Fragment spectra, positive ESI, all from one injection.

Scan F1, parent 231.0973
70.0660 35 C4H8N+
84.0813 1
88.0399 41 C3H6NO2+
110.0245 1
116.0709 100 C5H10NO2+
125.0712 11 C6H9N2O+
168.0653 3
171.0763 31 C7H11N2O3+ loss of C2H4O2
185.0917 4
195.0766 4 C9H11N2O3+ loss of 2 H2O
196.0605 67 C9H10NO4+ loss of H2O + NH3
213.0515 1
213.0868 18
214.0713 5 C9H12NO5+ loss of NH3
231.0976 33 C9H15N2O5+ precursor
[M+H]+ of C9H14N2O5; probably Aspartyl-proline, NC(CC(=O)O)C(=O)N1CCCC1C(=O)O or a near isomer. Class: Carboxylic acids and derivatives. Elutes at 2.3 min.
Ranked candidates for C9H14N2O5 [M+H]+: Aspartyl-proline, NC(CC(=O)O)C(=O)N1CCCC1C(=O)O: 0.71 | something else: 0.29

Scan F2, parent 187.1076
70.0659 14 C4H8N+
116.0709 100 C5H10NO2+ loss of C3H5NO
187.1076 16 C8H15N2O3+ precursor
[M+H]+ of C8H14N2O3; probably Alanyl-proline, CC(N)C(=O)N1CCCC1C(=O)O or a near isomer. Class: Carboxylic acids and derivatives. Elutes at 2.3 min.
Ranked candidates for C8H14N2O3 [M+H]+: Alanyl-proline, CC(N)C(=O)N1CCCC1C(=O)O: 0.74 | something else: 0.26

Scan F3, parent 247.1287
55.0552 6 C4H7+
72.0816 100 C4H10N+
84.0451 3
84.0814 2
102.0555 4
115.0505 2
130.0499 6 C5H8NO3+
148.0604 29 C5H10NO4+ loss of C5H9NO
247.1287 17 C10H19N2O5+ precursor
[M+H]+ of C10H18N2O5; probably Val-Glu, CC(C)C(N)C(=O)NC(CCC(=O)O)C(=O)O or a near isomer. Class: Carboxylic acids and derivatives. Elutes at 2.3 min.
Ranked candidates for C10H18N2O5 [M+H]+: Val-Glu, CC(C)C(N)C(=O)NC(CCC(=O)O)C(=O)O: 0.83 | something else: 0.17

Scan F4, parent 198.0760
106.0656 1
107.0495 8 C7H7O+ loss of C2H5NO3
111.0445 7 C6H7O2+ loss of C3H5NO2
134.0602 3
135.0441 27 C8H7O2+ loss of CH5NO2
136.0759 1
139.0390 42 C7H7O3+ loss of C2H5NO
152.0706 100 C8H10NO2+ loss of CH2O2
154.0499 1
155.0814 2
163.0389 8 C9H7O3+ loss of H2O + NH3
180.1017 5
181.0495 31 C9H9O4+ loss of NH3
198.0762 10 C9H12NO4+ precursor
Tentatively dopa, NC(Cc1ccc(O)c(O)c1)C(=O)O or a related isomer (C9H11NO4, [M+H]+). Class: Carboxylic acids and derivatives. Elutes at 2.4 min.
Ranked candidates for C9H11NO4 [M+H]+: dopa, NC(Cc1ccc(O)c(O)c1)C(=O)O: 0.46 | something else: 0.54

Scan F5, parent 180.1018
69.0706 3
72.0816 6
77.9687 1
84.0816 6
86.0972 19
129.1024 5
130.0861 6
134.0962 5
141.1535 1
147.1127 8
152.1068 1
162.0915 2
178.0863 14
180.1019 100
The ion is C10H14NO2+. Elutes at 2.4 min.

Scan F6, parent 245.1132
56.0505 1
70.0660 30 C4H8N+
84.0451 54 C4H6NO+
102.0554 9 C4H8NO2+
116.0709 100 C5H10NO2+
181.0971 15 C9H13N2O2+ loss of CH2O2 + H2O
209.0572 3
209.0921 12 C10H13N2O3+ loss of 2 H2O
227.0660 2
227.1025 94
Tentatively Glu-Pro, NC(CCC(=O)O)C(=O)N1CCCC1C(=O)O or a related isomer (C10H16N2O5, [M+H]+). Class: Carboxylic acids and derivatives. Elutes at 2.4 min.
Ranked candidates for C10H16N2O5 [M+H]+: Glu-Pro, NC(CCC(=O)O)C(=O)N1CCCC1C(=O)O: 0.69 | something else: 0.31

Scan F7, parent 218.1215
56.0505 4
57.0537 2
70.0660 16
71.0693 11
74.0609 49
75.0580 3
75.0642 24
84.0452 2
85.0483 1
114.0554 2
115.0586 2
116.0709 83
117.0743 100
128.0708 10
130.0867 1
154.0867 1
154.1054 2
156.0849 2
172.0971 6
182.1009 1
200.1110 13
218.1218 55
The ion is C9H17N2O4+. What was isolated is the M+1 isotope of that ion. Elutes at 2.4 min.

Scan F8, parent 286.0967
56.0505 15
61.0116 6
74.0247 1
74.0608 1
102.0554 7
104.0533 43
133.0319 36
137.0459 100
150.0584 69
Low-mass fragments fit 137.0459 C5H5N4O+, 102.0554 C4H8NO2+. Formula: undetermined. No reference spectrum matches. Elutes at 2.5 min.

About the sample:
Instrument: Q Exactive
Study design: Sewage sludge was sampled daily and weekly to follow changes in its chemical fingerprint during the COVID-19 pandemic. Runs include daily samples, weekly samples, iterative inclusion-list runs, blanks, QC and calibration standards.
Method: iterative inclusion list acquisition
Material: sewage sludge
Project: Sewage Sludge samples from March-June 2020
